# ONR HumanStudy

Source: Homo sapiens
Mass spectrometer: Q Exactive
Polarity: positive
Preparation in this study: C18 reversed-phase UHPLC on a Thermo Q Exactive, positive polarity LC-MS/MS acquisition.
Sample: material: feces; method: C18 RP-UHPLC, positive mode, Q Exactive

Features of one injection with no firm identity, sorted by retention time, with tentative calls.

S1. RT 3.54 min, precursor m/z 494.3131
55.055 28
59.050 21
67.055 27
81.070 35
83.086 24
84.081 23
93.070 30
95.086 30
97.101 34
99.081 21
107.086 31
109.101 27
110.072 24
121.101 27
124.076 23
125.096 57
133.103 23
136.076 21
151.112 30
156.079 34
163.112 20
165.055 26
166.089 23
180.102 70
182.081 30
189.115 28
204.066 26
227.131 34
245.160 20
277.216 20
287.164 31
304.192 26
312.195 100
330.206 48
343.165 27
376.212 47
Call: By mass alone: 151.112 C10H15O+, 121.101 C9H13+, 109.101 C8H13+, 107.086 C8H11+, 97.101 C7H13+, 95.086 C7H11+, 93.070 C7H9+, 84.081 C5H10N+, 83.086 C6H11+, 81.070 C6H9+, 67.055 C5H7+, 59.050 C3H7O+, 55.055 C4H7+. Tentative formulas, best first: C27H44NO7+ 0.09. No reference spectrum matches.

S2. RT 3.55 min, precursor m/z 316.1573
55.055 6 C4H7+
69.070 13 C5H9+
81.070 11 C6H9+
93.070 8 C7H9+
95.049 5 C6H7O+
95.087 9
97.065 6 C6H9O+
99.044 5 C5H7O2+
100.023 6
100.076 26 C5H10NO+
107.085 7 C8H11+
109.065 6 C7H9O+
109.101 5 C8H13+
119.086 5 C9H11+
123.081 6
125.098 7
133.103 6
137.060 7 C8H9O2+
137.098 5
145.021 6
146.027 9 C5H8NO2S+
158.027 26 C6H8NO2S+
184.118 5
192.102 9 C11H14NO2+
210.131 15 C12H20NS+
229.133 33
256.136 100 C13H22NO2S+
257.134 31
258.137 8
263.164 10
270.152 24 C14H24NO2S+
271.149 13
281.179 9
289.154 15
299.138 19
316.157 43 C15H26NO4S+ (precursor)
Call: Tentative composition C15H26NO4S+.

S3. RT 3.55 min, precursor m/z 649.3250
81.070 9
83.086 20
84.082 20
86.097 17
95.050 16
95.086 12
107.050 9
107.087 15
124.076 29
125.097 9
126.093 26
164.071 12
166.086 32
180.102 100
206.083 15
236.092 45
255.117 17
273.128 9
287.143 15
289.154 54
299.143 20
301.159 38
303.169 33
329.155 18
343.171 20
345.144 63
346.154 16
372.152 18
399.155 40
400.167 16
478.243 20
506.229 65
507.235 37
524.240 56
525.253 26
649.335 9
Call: By mass alone: 107.087 C8H11+, 107.050 C7H7O+, 95.086 C7H11+, 95.050 C6H7O+, 86.097 C5H12N+, 84.082 C5H10N+, 83.086 C6H11+, 81.070 C6H9+. No formula scored well. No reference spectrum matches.

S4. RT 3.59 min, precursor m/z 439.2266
55.055 21 C4H7+
71.050 14 C4H7O+
81.070 16 C6H9+
83.050 12 C5H7O+
83.086 26 C6H11+
84.082 11 C5H10N+
93.071 18 C7H9+
95.049 20 C6H7O+
95.086 24 C7H11+
97.065 15 C6H9O+
99.045 17 C5H7O2+
107.087 23
109.065 18 C7H9O+
109.101 13 C8H13+
119.086 13 C9H11+
121.101 16 C9H13+
123.080 20
124.076 66 C7H10NO+
125.085 12
125.096 26
126.092 41 C7H12NO+
131.087 12
133.103 15
149.096 20 C10H13O+
151.077 12
165.091 14 C10H13O2+
166.086 100 C9H12NO2+
167.092 12
168.102 32 C9H14NO2+
180.105 18 C7H18NO2S+
183.103 13
243.116 12
257.129 15 C15H17N2O2+
285.128 21 C13H21N2O3S+
314.198 47 C16H28NO5+
315.208 28 C19H27N2O2+
Call: Ion C22H35N2O5S+, likely [M+NH4]+ of C22H31NO5S; structure open.
Chance of each structure for C22H31NO5S [M+NH4]+: 47% Latrunculin, CC1=CC(=O)OC2CC(CCC(C)C=CC=CCC1)OC(O)(C1CSC(=O)N1)C2; 53% other

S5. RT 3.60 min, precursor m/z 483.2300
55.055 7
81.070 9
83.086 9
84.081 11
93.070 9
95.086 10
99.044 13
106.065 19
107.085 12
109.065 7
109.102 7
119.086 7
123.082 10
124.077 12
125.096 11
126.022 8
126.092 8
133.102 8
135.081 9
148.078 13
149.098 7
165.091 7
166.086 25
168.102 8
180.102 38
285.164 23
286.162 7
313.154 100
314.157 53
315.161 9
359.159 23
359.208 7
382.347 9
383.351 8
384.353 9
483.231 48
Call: By mass alone: 133.102 C10H13+, 126.092 C7H12NO+, 119.086 C9H11+, 107.085 C8H11+, 106.065 C7H8N+, 95.086 C7H11+, 93.070 C7H9+, 84.081 C5H10N+, 83.086 C6H11+, 81.070 C6H9+, 55.055 C4H7+. No formula scored well. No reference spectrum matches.

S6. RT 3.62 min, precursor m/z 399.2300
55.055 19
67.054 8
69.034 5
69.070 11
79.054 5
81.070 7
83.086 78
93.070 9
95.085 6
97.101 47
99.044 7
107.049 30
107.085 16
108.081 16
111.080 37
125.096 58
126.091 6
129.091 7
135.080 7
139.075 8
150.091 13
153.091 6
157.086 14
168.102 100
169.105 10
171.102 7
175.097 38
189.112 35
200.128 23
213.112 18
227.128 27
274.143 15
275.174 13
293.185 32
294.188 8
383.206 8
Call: By mass alone: 108.081 C7H10N+, 107.085 C8H11+, 97.101 C7H13+, 95.085 C7H11+, 93.070 C7H9+, 83.086 C6H11+, 81.070 C6H9+, 79.054 C6H7+, 69.070 C5H9+, 67.054 C5H7+, 55.055 C4H7+. Tentative formulas, best first: C20H35N2O4S+ 0.15. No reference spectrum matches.

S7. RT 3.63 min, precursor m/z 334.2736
55.055 5 C4H7+
58.066 13 C3H8N+
67.055 4 C5H7+
81.070 6 C6H9+
83.086 7 C6H11+
85.066 4 C5H9O+
91.054 47 C7H7+
92.058 3
93.070 5 C7H9+
95.085 7 C7H11+
97.065 4 C6H9O+
99.044 4 C5H7O2+
107.086 5 C8H11+
109.065 4 C7H9O+
109.101 4 C8H13+
111.081 3 C7H11O+
119.086 5 C9H11+
121.101 3 C9H13+
123.081 5
124.076 12 C7H10NO+
125.096 5
126.092 8 C7H12NO+
133.103 4
137.060 4 C8H9O2+
149.096 3 C10H13O+
166.089 4
180.102 5 C10H14NO2+
209.082 4
210.113 7
242.211 25 C14H28NO2+
243.215 4
317.178 3
317.216 4
323.133 8
324.141 9
334.273 100 C21H36NO2+ (precursor)
Call: Tentative composition C21H36NO2+.

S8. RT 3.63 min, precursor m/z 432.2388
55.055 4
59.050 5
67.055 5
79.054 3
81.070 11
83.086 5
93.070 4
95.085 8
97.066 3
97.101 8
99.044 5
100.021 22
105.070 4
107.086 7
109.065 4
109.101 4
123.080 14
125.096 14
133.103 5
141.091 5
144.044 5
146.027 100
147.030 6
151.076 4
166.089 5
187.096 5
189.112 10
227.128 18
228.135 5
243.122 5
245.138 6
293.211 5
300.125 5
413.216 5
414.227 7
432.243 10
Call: By mass alone: 107.086 C8H11+, 97.101 C7H13+, 95.085 C7H11+, 83.086 C6H11+, 81.070 C6H9+. Tentative formulas, best first: C21H38NO6S+ 0.13; C19H39NNaO6S+ 0.13. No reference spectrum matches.
